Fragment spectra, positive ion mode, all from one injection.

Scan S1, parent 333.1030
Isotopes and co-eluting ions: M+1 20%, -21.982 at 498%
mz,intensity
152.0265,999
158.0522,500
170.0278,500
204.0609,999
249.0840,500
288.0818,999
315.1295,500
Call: Likely Glutamyltyrosine, NC(CCC(=O)NC(Cc1ccc(O)cc1)C(=O)O)C(=O)O (C14H18N2O6, [M+Na]+). Another ion of the same compound would help confirm this. tR 6.3 min.
Peak formulas, by exact mass: m/z 249.0840 C10H14N2NaO4+; m/z 288.0818 C13H15NNaO5+

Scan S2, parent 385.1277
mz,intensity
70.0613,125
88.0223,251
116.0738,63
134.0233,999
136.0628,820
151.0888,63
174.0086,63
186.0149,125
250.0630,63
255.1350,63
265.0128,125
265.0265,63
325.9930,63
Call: Likely S-adenosylhomocysteine, Nc1ncnc2c1ncn2C1OC(CSCCC(N)C(=O)O)C(O)C1O (C14H20N6O5S, [M+H]+). Class: 5'-deoxyribonucleosides. tR 6.3 min.
Ranked candidates for C14H20N6O5S [M+H]+: 88% S-adenosylhomocysteine, Nc1ncnc2c1ncn2C1OC(CSCCC(N)C(=O)O)C(O)C1O; 12% not listed
Peak formulas, by exact mass: m/z 88.0223 C3H6NS+; m/z 134.0233 C7H4NO2+; m/z 151.0888 C5H15N2OS+; m/z 186.0149 C5H4N3O5+; m/z 250.0630 C11H12N3O2S+; m/z 265.0265 C11H9N2O4S+

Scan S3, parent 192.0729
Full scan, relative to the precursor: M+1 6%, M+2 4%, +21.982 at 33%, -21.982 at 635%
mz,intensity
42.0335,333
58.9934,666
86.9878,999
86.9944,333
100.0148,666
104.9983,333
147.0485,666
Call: Composition C7H11N3NaO2+; not identified further. Another ion of the same compound would help confirm this. Some main peaks are unassigned, so the spectrum may be mixed. tR 6.3 min.

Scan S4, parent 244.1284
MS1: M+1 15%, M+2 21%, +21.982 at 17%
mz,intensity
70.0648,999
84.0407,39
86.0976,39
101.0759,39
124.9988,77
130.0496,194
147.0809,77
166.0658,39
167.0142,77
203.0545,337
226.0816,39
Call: Likely Pro-Gln, NC(=O)CCC(NC(=O)C1CCCN1)C(=O)O or a close isomer (C10H17N3O4, [M+H]+). This scan alone may not settle the call. tR 6.3 min.
Ranked candidates for C10H17N3O4 [M+H]+: 78% Pro-Gln, NC(=O)CCC(NC(=O)C1CCCN1)C(=O)O; 22% not listed
Peak formulas, by exact mass: m/z 70.0648 C4H8N+; m/z 124.9988 C4HN2O3+; m/z 130.0496 C5H8NO3+

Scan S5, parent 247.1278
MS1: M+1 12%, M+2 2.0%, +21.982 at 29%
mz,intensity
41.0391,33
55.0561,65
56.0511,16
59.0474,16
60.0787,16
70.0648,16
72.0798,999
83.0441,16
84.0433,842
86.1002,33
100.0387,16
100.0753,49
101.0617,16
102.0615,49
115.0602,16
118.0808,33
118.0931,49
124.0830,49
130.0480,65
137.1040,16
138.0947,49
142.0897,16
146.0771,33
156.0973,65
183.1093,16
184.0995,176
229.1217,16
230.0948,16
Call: [M+H]+ of C10H18N2O5; best candidate, uncertain: gamma-glutamylvaline, CC(C)C(NC(=O)CCC(N)C(=O)O)C(=O)O. This scan alone may not settle the call. tR 6.3 min.
Ranked candidates for C10H18N2O5 [M+H]+: 65% gamma-glutamylvaline, CC(C)C(NC(=O)CCC(N)C(=O)O)C(=O)O; 4% 2-amino-5-[[(1S)-1-carboxybutyl]amino]-5-oxopentanoic acid, CCCC(NC(=O)CCC(N)C(=O)O)C(=O)O; 31% not listed
Peak formulas, by exact mass: m/z 72.0798 C4H10N+; m/z 84.0433 C4H6NO+; m/z 100.0753 C5H10NO+

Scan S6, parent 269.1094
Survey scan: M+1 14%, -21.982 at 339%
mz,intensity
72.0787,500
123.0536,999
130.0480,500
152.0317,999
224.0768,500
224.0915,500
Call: [M+Na]+ of C10H18N2O5; best candidate, uncertain: gamma-glutamylvaline, CC(C)C(NC(=O)CCC(N)C(=O)O)C(=O)O. Another ion of the same compound would help confirm this. tR 6.3 min.
Peak formulas, by exact mass: m/z 123.0536 C4H8N2NaO+; m/z 130.0480 C3H9NNaO3+; m/z 152.0317 C5H7NNaO3+

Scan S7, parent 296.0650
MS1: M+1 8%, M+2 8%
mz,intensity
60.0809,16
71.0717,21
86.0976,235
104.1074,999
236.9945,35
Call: Likely Glycero-3-phosphocholine, C[N+](C)(C)CCOP(=O)([O-])OCC(O)CO (C8H20NO6P, [M+K]+). tR 6.3 min.
Ranked candidates for C8H20NO6P [M+K]+: 86% Glycero-3-phosphocholine, C[N+](C)(C)CCOP(=O)([O-])OCC(O)CO; 14% not listed
Peak formulas, by exact mass: m/z 86.0976 C5H12N+; m/z 104.1074 C5H14NO+ choline

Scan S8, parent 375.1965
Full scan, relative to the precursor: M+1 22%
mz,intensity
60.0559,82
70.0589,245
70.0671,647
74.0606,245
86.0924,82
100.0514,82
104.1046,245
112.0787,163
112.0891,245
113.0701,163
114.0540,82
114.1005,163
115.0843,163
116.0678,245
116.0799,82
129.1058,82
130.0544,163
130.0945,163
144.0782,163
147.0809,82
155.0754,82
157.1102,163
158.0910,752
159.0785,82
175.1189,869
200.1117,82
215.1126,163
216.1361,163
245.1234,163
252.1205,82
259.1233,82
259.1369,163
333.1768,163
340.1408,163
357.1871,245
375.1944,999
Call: Mass differences fit H2O to 357.1871. Low-mass fragments fit 74.0606 C3H8NO+. tR 6.3 min.

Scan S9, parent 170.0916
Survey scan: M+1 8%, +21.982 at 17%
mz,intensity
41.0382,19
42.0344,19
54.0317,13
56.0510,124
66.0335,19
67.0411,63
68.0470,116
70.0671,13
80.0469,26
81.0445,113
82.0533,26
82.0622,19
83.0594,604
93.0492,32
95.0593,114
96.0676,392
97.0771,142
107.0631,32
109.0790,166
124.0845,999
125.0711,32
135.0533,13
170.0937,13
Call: Likely 1-Methyl-L-histidine, Cn1cnc(CC(N)C(=O)O)c1 (C7H11N3O2, [M+H]+). tR 6.3 min.

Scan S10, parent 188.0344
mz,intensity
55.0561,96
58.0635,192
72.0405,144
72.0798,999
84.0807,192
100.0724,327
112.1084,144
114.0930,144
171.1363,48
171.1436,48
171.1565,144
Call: [M+Na]+ of C5H11NO3S; best candidate, uncertain: Methionine sulfoxide, C[S+]([O-])CCC(N)C(=O)O. This spectrum alone may not be enough to confirm it. The spectrum may be mixed. tR 6.3 min.
Ranked candidates for C5H11NO3S [M+Na]+: 57% Methionine sulfoxide, C[S+]([O-])CCC(N)C(=O)O; 43% not listed
Peak formulas, by exact mass: m/z 72.0798 C4H10N+; m/z 84.0807 C5H10N+

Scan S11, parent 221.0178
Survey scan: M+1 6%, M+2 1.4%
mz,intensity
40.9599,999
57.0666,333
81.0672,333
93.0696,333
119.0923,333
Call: Composition C5H11NaO6P+; not identified further. Possibly formed in the source. Some main peaks are unassigned, so the spectrum may be mixed. tR 6.3 min.

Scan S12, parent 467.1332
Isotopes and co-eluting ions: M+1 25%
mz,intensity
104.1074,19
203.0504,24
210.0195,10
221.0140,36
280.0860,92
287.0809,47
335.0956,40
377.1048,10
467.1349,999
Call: Low-mass fragments fit 104.1074 C5H14NO+. Possible markers: 104.1074 (choline). Ranked ion formulas (unconfirmed): C17H27N2O11S+ (100% of fragment height). tR 6.4 min.

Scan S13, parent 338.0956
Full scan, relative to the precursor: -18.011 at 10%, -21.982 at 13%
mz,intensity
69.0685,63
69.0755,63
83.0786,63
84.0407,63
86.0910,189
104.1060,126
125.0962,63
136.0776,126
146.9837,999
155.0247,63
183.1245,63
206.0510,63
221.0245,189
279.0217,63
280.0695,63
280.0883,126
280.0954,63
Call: Low-mass fragments fit 104.1060 C5H14NO+, 69.0685 C5H9+. tR 6.4 min.

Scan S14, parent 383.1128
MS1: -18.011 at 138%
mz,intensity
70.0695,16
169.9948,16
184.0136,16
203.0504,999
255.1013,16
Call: Ion formula probably C12H24NaO12+. Another ion of the same compound would help confirm this. Some main peaks are unassigned, so the spectrum may be mixed. tR 6.4 min.

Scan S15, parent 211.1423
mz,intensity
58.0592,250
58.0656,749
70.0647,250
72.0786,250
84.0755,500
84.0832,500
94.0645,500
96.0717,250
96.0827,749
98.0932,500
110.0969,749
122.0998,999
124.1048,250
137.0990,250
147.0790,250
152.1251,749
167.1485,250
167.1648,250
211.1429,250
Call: Ion formula probably C11H19N2O2+. This spectrum alone may not be enough to confirm it. Some main peaks are unassigned, so the spectrum may be mixed. tR 6.4 min.

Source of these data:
Species: Homo sapiens
MS platform: ABI Sciex 6600 TripleTOF
Strain: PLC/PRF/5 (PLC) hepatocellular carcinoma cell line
Material: Cultured cells
Genotype: circLARP2 knockout
Run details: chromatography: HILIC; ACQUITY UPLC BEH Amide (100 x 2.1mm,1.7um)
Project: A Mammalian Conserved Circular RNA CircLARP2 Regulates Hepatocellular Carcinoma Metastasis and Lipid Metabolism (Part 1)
